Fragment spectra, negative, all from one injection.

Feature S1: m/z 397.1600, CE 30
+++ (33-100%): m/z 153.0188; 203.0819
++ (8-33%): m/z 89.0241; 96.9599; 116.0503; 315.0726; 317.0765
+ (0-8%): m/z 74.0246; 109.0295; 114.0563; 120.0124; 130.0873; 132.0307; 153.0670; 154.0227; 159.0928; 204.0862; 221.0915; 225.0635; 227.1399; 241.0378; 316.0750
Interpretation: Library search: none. No confident formula. Small ions: 116.0503 C8H6N-, 109.0295 C6H5O2-, 89.0241 C3H5O3-, 74.0246 C2H4NO2-. Observed at 54 s.

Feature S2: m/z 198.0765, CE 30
+++ (33-100%): m/z 98.0244 [C4H4NO2-]; 111.0322 [C5H5NO2-•]; 126.0556 [C6H8NO2- (C3H4O2 lost)]; 154.0868 [C8H12NO2- (CO2 lost)]; 198.0764 [precursor]
++ (8-33%): m/z 72.0089 [C2H2NO2-]; 82.0295 [C4H4NO-]; 125.0158; 137.0159; 181.0056
+ (0-8%): m/z 96.9596; 98.0608; 112.0406 [C5H6NO2- (C4H6O2 lost)]; 117.0553 [C5H9O3- (C4H3NO lost)]; 136.0764 [C8H10NO- (CH2O3 lost)]; 155.0905; 162.0556 [C9H8NO2- (2 H2O lost)]; 172.0971; 182.0250
Interpretation: Likely formula C9H13NO4 ([M-H]-, ion C9H12NO4-). Estimated probability 0.75. Observed at 55 s.
Chance of each structure for C9H13NO4 [M-H]-: 18% 2-(2,5-dioxopyrrolidin-1-yl)-3-methylbutanoic acid, CC(C)C(C(=O)O)N1C(=O)CCC1=O; 82% none of these

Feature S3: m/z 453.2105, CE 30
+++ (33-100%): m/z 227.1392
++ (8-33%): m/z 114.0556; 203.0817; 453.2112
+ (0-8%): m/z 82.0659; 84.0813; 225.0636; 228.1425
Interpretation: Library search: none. Tentative formulas, best first: C17H34N4O8P-, score 0.68. If C17H34N4O8P-: fragments: 227.1392 C11H19N2O3-, 203.0817 C11H11N2O2-, 114.0556 C5H8NO2-, 82.0659 C5H8N-. Observed at 55 s.

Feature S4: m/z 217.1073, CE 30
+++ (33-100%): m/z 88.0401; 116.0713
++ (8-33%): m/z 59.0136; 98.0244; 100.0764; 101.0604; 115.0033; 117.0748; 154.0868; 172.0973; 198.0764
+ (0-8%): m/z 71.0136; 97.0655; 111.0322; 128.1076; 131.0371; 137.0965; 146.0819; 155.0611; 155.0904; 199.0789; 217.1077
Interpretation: Ion formula probably C10H17O5-. Much of the strong signal is not assigned to this ion. The spectrum may be mixed. Observed at 55 s.

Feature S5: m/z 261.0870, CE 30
+++ (33-100%): m/z 132.0451 [C8H6NO-]; 203.0819 [C11H11N2O2- (C2H2O2 lost)]; 261.0869 [precursor]
++ (8-33%): m/z 58.0296 [C2H4NO-]; 74.0245 [C2H4NO2-]; 84.0452 [C4H6NO-]; 98.0244 [C4H4NO2-]; 116.0349 [C4H6NO3-]; 116.0503 [C8H6N-]; 128.0349 [C5H6NO3-]; 131.0369 [C8H5NO-•]; 144.0450 [C9H6NO-]; 149.0450; 157.0769 [C10H9N2-]; 158.0607 [C10H8NO-]; 175.0874 [C10H11N2O- (C3H2O3 lost)]; 200.0713 [C12H10NO2- (CH3NO2 lost)]; 204.0851; 217.0981 [C12H13N2O2- (CO2 lost)]; 219.0766 [C11H11N2O3- (C2H2O lost)]
+ (0-8%): m/z 159.0922 [C10H11N2-]; 225.0640
Interpretation: Tentatively 2-acetamido-3-(5-hydroxy-1H-indol-3-yl)propanoic acid, CC(=O)NC(Cc1c[nH]c2ccc(O)cc12)C(=O)O or a related isomer (C13H14N2O4, [M-H]-). Estimated probability 0.50. Observed at 56 s.
Chance of each structure for C13H14N2O4 [M-H]-: 13% 2-acetamido-3-(5-hydroxy-1H-indol-3-yl)propanoic acid, CC(=O)NC(Cc1c[nH]c2ccc(O)cc12)C(=O)O; 12% 2-acetamido-3-(2-oxo-1,3-dihydroindol-3-yl)propanoic acid, CC(=O)NC(CC1C(=O)Nc2ccccc21)C(=O)O; 4% CC(=O)NC(Cc1c[nH]c2cc(O)ccc12)C(=O)O; 71% none of these

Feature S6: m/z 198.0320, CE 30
+++ (33-100%): m/z 82.0295 [C4H4NO-]; 98.0244 [C4H4NO2-]; 111.0322 [C5H5NO2-•]; 126.0556 [C6H8NO2- (C3HCl lost)]; 154.0868; 181.0055 [C9H6ClO2- (NH3 lost)]
++ (8-33%): m/z 72.0089 [C2H2NO2-]; 125.0160 [C7H6Cl- (C2H3NO2 lost)]; 137.0156 [C8H6Cl- (CH3NO2 lost)]; 198.0318 [precursor]
+ (0-8%): m/z 79.9572; 96.9599; 98.0608; 112.0407 [C5H6NO2- (C4H3Cl lost)]; 116.0498; 117.0555; 118.0656; 136.0762; 155.0900; 162.0556 [C9H8NO2- (HCl lost)]; 172.0978; 182.0218
Interpretation: Likely formula C9H10ClNO2 ([M-H]-, ion C9H9ClNO2-). Estimated probability 0.98. The spectrum may be mixed. Observed at 56 s.
Chance of each structure for C9H10ClNO2 [M-H]-: 49% 2-Chloro-phenylalanine, NC(Cc1ccccc1Cl)C(=O)O; 5% 3-chloro-phenylalanine, NC(Cc1cccc(Cl)c1)C(=O)O; 4% Fenclonine, NC(Cc1ccc(Cl)cc1)C(=O)O; 42% none of these

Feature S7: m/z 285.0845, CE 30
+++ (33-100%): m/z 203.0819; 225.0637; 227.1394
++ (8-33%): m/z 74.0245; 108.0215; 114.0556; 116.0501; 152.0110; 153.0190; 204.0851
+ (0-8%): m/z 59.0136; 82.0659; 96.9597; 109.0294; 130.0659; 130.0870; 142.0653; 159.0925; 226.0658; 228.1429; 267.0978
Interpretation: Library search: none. No confident formula. Neutral losses: C2H4O2 to 225.0637. Small ions: 159.0925 C10H11N2-, 116.0501 C8H6N-, 114.0556 C5H8NO2-, 74.0245 C2H4NO2-. Observed at 57 s.

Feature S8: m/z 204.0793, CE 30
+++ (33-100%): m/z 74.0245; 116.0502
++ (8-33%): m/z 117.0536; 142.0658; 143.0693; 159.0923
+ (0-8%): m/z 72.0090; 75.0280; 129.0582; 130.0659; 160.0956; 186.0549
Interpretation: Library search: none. No confident formula. Small ions: 142.0658 C10H8N-, 116.0502 C8H6N-, 74.0245 C2H4NO2-. The spectrum may be mixed. Observed at 57 s.

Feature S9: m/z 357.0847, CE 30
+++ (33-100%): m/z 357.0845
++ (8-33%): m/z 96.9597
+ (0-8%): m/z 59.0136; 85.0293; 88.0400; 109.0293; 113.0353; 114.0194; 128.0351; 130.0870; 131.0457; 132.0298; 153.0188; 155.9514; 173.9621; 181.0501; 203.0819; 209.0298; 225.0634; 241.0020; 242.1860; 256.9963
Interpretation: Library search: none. No confident formula. Small ions: 130.0870 C6H12NO2-, 128.0351 C5H6NO3-, 88.0400 C3H6NO2-, 85.0293 C4H5O2-. Observed at 57 s.

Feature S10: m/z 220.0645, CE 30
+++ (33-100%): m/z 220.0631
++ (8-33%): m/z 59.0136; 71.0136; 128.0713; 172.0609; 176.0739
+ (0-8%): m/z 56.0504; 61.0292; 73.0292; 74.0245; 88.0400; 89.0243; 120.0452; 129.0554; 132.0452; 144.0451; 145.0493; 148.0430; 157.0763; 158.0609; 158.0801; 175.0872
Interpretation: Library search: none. No confident formula. Neutral losses: CO2 to 176.0739, CH4S to 172.0609. Small ions: 172.0609 C7H10NO4-, 157.0763 C10H9N2-, 129.0554 C6H9O3-, 128.0713 C6H10NO2-, 89.0243 C3H5O3-, 88.0400 C3H6NO2-, 74.0245 C2H4NO2-, 73.0292 C3H5O2-, 71.0136 C3H3O2-, 61.0292 C2H5O2-, 59.0136 C2H3O2-, 56.0504 C3H6N-. Observed at 59 s.

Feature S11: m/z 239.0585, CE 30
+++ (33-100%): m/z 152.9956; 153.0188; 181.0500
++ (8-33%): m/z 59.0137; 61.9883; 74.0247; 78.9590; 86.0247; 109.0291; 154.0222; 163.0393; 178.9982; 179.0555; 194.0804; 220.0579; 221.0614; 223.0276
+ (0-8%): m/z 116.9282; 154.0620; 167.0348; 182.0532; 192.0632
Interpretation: Composition C11H12ClN2O2-; not identified further. Another ion of the same compound would help confirm this. Much of the strong signal is not assigned to this ion. Observed at 59 s.

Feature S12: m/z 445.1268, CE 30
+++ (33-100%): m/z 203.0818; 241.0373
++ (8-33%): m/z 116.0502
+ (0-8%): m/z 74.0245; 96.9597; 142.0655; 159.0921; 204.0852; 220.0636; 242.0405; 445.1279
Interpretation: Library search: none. Tentative formulas, best first: C18H25N2O9S-, score 0.86. Top candidate: [M-H]- of C18H26N2O9S. If C18H25N2O9S-: assigned ions: 241.0373 C7H13O7S-, 203.0818 C11H11N2O2-, 159.0921 C10H11N2-, 116.0502 C8H6N-. Observed at 60 s.

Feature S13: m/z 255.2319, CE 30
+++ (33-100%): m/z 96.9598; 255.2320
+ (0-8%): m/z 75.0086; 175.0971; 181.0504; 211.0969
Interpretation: Composition C16H31O2-; not identified further. The spectrum may be mixed. Observed at 63 s.

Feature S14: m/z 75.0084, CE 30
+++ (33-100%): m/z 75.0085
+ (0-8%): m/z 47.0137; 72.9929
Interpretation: Composition C2H3O3-; not identified further. Possibly formed in the source. Observed at 63 s.

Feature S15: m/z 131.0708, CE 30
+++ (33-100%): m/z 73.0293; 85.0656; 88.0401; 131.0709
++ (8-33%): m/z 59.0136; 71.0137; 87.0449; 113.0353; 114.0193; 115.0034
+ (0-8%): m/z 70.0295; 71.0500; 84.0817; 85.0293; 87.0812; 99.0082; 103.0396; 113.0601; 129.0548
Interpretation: Composition C6H11O3-; not identified further. The spectrum may be mixed. Observed at 63 s.

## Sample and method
Sample origin: Medicago sativa (alfalfa silage)
Instrument: Thermo Orbitrap Exploris 120
Treatment: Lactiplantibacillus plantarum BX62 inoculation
Material: alfalfa silage
Method: negative mode
Sample metadata: factor: BX62 inoculation; chromatography: Reversed phase; Phenomenex Kinetex HILIC (50 x 2.1 mm, 2.6 μm); sample source: BX62 Silage
Title: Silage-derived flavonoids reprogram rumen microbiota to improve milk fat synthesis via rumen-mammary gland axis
